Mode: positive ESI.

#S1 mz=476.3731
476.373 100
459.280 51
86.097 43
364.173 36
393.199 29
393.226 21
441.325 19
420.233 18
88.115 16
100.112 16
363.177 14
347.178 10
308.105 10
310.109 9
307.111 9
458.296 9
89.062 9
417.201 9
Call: Small ions: 100.112 C6H14N+, 86.097 C5H12N+. Commonly read as 86.097 (leucine or isoleucine immonium), though other structures fit. Retention time: 223 s.

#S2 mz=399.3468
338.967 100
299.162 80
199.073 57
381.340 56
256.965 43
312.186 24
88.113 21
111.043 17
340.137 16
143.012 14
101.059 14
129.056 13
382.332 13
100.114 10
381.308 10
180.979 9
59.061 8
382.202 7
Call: Small ions: 88.113 C5H14N+, 59.061 C2H7N2+. Retention time: 231 s.

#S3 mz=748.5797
413.264 100 C19H42O7P+
748.570 39
358.311 10 C24H40NO+
309.296 8
184.072 6
341.102 4
713.442 3
341.089 2
712.754 2
309.273 2
301.134 2
184.094 1
Call: Probably PC 33:0, C41H82NO8P, as [M+H]+. This scan alone may not settle the call. Confidence 0.70. Retention time: 232 s.

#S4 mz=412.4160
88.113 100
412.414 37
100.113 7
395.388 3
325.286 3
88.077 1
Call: Ion formula probably C26H54NO2+. Retention time: 241 s.

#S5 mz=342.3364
325.310 100 C21H41O2+ (NH3 lost)
342.335 54 C21H44NO2+ precursor
307.298 16 C21H39O+ (H2O + NH3 lost)
88.113 11
227.199 8 C14H27O2+
241.216 8 C15H29O2+
199.170 7 C12H23O2+
289.288 7 C21H37+ (2 H2O + NH3 lost)
255.233 7 C16H31O2+ (C5H13N lost)
269.245 6
149.131 6 C11H17+
163.148 6 C12H19+
153.127 5 C10H17O+
213.182 5
57.072 5
171.137 5 C10H19O2+
71.087 5
167.144 5 C11H19O+
Call: Composition C21H44NO2+; not identified further. This scan alone may not settle the call. Confidence 0.97. Retention time: 244 s.
Chance of each structure for C21H40O2 [M+NH4]+: 10-[(1R,2S)-2-octylcyclopropyl]decanoic acid, CCCCCCCCC1CC1CCCCCCCCCC(=O)O 9%; not listed 91%

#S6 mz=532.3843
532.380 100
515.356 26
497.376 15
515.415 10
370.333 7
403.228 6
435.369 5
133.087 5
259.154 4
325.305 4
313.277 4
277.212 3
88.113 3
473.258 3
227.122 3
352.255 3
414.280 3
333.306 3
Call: Neutral losses: C6H10O5 to 370.333. Small ions: 133.087 C6H13O3+, 88.113 C5H14N+. Commonly read as 133.087 (polyethylene glycol unit), though other structures fit. Retention time: 245 s.

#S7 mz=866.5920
866.586 100 C48H85NO10P+ precursor
848.576 17 C48H83NO9P+ (H2O lost)
184.072 10 C5H15NO4P+
309.279 2 C20H37O2+
599.434 1
862.310 1
862.555 1
862.051 1
Call: Probably PC 40:6;O2, C48H84NO10P, as [M+H]+. Confidence 0.81. Retention time: 263 s.

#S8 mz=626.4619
433.402 100 C29H53O2+
626.461 38 C35H64NO8+ precursor
573.411 15 C35H57O6+ (2 H2O + NH3 lost)
609.436 8 C35H61O8+ (NH3 lost)
457.399 6
475.413 4
499.406 3
529.417 3
555.412 2
498.399 2
537.395 2
591.424 1
Call: Ion C35H64NO8+, likely [M+NH4]+ of C35H60O8; structure open. Confidence 0.82. Retention time: 278 s.
Chance of each structure for C35H60O8 [M+NH4]+: CCCCCCCCCCCCCCCCCCCCCCCc1cc(O)cc(OC2OC(C(=O)O)C(O)C(O)C2O)c1 (in silico) 14%; CCCCCCCCCCCCCCCCCCCCCc1cc(OC)c(C)c(OC2OC(C(=O)O)C(O)C(O)C2O)c1 (in silico) 3%; not listed 83%

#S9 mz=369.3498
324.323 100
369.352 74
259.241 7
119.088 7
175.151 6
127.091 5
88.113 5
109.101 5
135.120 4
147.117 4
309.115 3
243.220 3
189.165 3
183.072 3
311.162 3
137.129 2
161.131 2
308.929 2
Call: Ion formula probably C27H45+. This spectrum alone may not be enough to confirm it. Retention time: 287 s.

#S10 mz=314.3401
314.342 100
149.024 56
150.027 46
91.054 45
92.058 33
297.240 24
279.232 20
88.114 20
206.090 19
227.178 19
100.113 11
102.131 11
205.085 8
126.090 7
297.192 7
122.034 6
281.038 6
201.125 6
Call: Small ions: 91.054 C7H7+. Commonly read as 91.054 (benzyl or tropylium), though other structures fit. Retention time: 295 s.

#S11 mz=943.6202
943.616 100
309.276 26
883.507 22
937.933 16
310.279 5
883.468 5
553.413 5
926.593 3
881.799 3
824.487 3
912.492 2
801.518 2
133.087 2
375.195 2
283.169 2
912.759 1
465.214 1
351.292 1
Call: Neutral losses: NH3 to 926.593. Small ions: 133.087 C6H13O3+. Retention time: 310 s.

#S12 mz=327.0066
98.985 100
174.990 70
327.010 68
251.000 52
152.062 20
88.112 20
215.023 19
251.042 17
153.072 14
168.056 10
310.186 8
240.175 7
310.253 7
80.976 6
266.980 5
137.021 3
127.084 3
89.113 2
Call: Ion formula probably C9H19Cl3O4P+. This spectrum alone may not be enough to confirm it. Retention time: 310 s.

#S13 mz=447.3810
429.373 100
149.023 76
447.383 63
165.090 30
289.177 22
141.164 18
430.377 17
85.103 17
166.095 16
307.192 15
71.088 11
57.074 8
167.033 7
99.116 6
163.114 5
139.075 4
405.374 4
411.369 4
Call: Ion formula probably C29H51O3+. This ion alone may not settle the call. Retention time: 328 s.

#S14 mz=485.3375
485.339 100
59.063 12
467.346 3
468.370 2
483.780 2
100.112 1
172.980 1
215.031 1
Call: Ion formula probably C29H50KO3+. This ion alone may not settle the call. Retention time: 329 s.

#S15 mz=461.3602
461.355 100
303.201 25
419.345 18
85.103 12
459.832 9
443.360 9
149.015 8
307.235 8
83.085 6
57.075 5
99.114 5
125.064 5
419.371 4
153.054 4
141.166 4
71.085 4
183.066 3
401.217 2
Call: Small ions: 83.085 C6H11+, 71.085 C5H11+. Retention time: 343 s.

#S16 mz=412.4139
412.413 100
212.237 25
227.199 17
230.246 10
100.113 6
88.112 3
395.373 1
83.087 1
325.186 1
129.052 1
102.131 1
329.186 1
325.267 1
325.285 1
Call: Ion formula probably C26H54NO2+. This spectrum alone may not be enough to confirm it. Retention time: 346 s.

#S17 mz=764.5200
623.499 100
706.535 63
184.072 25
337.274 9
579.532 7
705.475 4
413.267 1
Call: Composition C43H75NO8P+; not identified further. Retention time: 357 s.

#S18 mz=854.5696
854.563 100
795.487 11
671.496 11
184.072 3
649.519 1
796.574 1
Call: Composition C48H82NNaO8P+; not identified further. Confidence 0.90. Retention time: 361 s.

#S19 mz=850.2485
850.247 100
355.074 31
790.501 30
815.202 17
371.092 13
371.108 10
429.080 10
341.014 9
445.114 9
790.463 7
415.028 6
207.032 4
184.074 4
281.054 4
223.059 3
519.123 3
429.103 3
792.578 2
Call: Reads as siloxane background ion. This scan alone may not settle the call. Confidence 0.93. Retention time: 373 s.

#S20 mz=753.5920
753.585 100 C41H83N2NaO6P+ precursor
694.511 26 C38H74NNaO6P+ (C3H9N lost)
570.519 14
Call: [M+Na]+ of SM 36:1;O2, C41H83N2O6P. Confidence 0.95. Retention time: 393 s.

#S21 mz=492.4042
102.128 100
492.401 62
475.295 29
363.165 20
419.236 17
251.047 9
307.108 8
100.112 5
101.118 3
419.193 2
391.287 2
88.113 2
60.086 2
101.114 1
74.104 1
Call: Candidate ion formulas, none certain: C30H54NO4+ 0.25. Small ions: 102.128 C6H16N+. Retention time: 397 s.

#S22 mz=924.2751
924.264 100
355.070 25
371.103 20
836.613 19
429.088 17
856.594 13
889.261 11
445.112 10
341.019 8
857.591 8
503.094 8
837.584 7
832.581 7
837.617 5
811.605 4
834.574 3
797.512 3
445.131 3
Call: Reads as siloxane background ion. This scan alone may not settle the call. Confidence 0.91. Retention time: 406 s.

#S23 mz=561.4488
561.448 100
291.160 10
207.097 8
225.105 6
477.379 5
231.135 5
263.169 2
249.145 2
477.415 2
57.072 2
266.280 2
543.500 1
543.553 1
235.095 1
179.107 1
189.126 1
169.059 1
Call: Ion formula probably C35H61O5+. This scan alone may not settle the call. Retention time: 423 s.

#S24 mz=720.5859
720.586 100 C40H83NO7P+ precursor
579.533 26 C37H71O4+
184.073 20 C5H15NO4P+
Call: Ion C40H83NO7P+, likely [M+H]+ of C40H82NO7P; structure open. This scan alone may not settle the call. Confidence 0.78. Retention time: 426 s.

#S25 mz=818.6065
818.599 100 C48H85NO7P+ precursor
760.581 13 C46H81O6P+•
759.527 12 C45H76O7P+ (C3H9N lost)
758.499 10
184.072 3 C5H15NO4P+
635.536 3
810.593 2
715.454 2
656.623 1
445.206 1
638.608 1 C40H80NO4+
Call: Probably PC O-40:7, C48H84NO7P, as [M+H]+. Confidence 0.76. Retention time: 441 s.

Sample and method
Species: Rattus norvegicus
Sample metadata: material: plasma; method: RP LC-QTOF
Dataset: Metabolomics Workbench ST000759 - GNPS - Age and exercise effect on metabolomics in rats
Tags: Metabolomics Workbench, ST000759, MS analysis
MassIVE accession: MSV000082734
